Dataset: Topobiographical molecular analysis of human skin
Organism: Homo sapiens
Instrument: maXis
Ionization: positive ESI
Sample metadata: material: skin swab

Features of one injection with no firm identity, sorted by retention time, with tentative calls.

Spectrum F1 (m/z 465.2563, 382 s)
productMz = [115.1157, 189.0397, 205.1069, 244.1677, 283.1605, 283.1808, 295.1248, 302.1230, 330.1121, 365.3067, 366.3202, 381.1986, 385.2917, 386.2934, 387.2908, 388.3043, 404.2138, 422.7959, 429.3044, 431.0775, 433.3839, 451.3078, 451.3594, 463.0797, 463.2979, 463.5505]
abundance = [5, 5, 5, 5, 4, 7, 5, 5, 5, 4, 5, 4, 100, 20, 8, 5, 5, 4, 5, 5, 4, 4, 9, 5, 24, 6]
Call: [M+Na]+ of C20H43O8P; a weak lead is CCCCCCCCCCCCOCCOCCOCCOCCOP(=O)(O)O or something close to it. Another ion of the same compound would help confirm this. (p = 0.59).
Peak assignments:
m/z 205.1069 C9H17O5+
m/z 295.1248 C10H25NaO6P+
m/z 385.2917 C20H42NaO5+ loss of HPO3

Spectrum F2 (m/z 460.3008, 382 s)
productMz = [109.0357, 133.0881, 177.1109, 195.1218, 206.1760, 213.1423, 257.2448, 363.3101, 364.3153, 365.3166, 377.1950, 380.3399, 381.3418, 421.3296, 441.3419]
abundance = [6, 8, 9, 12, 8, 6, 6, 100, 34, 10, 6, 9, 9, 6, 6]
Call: Tentative composition C20H47NO8P+. Another ion of the same compound would help confirm this. (p = 0.56).
Peak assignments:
m/z 177.1109 C8H17O4+
m/z 195.1218 C8H19O5+
m/z 206.1760 C10H24NO3+
m/z 257.2448 C16H33O2+
m/z 363.3101 C20H43O5+ loss of H4NO3P

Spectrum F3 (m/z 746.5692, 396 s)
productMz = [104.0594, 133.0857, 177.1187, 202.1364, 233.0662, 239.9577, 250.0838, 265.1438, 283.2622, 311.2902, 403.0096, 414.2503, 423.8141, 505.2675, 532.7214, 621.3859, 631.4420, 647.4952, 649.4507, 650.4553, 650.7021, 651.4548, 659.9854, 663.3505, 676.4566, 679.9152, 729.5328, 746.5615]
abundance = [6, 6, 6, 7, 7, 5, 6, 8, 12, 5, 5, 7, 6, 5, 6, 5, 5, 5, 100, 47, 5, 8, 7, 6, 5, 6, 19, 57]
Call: Tentative composition C37H80NO13+. A better scan would help confirm this.

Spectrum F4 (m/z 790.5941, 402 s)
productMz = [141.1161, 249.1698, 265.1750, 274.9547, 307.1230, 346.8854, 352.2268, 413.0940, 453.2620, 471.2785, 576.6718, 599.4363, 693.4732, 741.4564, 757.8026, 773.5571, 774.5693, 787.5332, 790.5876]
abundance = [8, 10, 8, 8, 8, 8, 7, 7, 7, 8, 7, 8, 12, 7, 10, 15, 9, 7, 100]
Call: Tentative composition C39H84NO14+. A better scan would help confirm this.

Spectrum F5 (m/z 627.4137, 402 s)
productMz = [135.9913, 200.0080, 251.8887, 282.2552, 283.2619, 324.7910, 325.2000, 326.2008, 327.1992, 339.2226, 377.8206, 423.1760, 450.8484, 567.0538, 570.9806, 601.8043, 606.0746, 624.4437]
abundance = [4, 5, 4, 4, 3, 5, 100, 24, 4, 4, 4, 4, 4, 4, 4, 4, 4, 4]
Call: C32H60NaO10+; most likely C16H30O5 as [2M+Na]+. No structure assigned. Another ion of the same compound would help confirm this. (p = 0.83)

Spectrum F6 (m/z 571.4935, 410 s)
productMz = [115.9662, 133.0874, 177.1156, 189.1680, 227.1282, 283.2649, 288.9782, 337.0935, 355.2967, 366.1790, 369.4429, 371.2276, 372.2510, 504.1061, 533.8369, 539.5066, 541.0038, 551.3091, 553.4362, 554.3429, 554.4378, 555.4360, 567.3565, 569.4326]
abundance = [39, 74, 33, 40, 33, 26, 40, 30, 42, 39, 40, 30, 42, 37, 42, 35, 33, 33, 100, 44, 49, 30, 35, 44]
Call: Tentative composition C32H68NaO6+. Another ion of the same compound would help confirm this.

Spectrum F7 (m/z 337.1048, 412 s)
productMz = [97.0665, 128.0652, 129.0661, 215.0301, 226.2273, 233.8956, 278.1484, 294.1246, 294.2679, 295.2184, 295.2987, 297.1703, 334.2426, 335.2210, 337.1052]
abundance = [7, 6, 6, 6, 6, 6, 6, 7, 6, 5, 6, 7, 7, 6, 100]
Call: Ion formula C18H18NaO5+; adduct and structure open. Another ion of the same compound would help confirm this.

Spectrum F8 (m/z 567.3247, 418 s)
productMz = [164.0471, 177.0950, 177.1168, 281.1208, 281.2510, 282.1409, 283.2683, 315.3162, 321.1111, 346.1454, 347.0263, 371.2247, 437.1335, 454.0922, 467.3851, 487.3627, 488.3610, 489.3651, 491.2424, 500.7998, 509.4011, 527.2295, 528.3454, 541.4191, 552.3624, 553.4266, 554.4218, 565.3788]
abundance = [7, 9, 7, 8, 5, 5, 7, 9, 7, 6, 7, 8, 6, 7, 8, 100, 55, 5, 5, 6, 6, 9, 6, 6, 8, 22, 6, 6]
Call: [M+Na]+ of C25H52O10S; a weak lead is CCCCCCCCCCCCCOCCOCCOCCOCCOCCOCCOS(=O)(=O)O or something close to it. (p = 0.58).
Candidates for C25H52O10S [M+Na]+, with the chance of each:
CCCCCCCCCCCCCOCCOCCOCCOCCOCCOCCOS(=O)(=O)O (58%)
none of these (42%)
Peak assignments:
m/z 177.0950 C8H17O2S+
m/z 321.1111 C11H22NaO9+
m/z 487.3627 C25H52NaO7+ loss of SO3
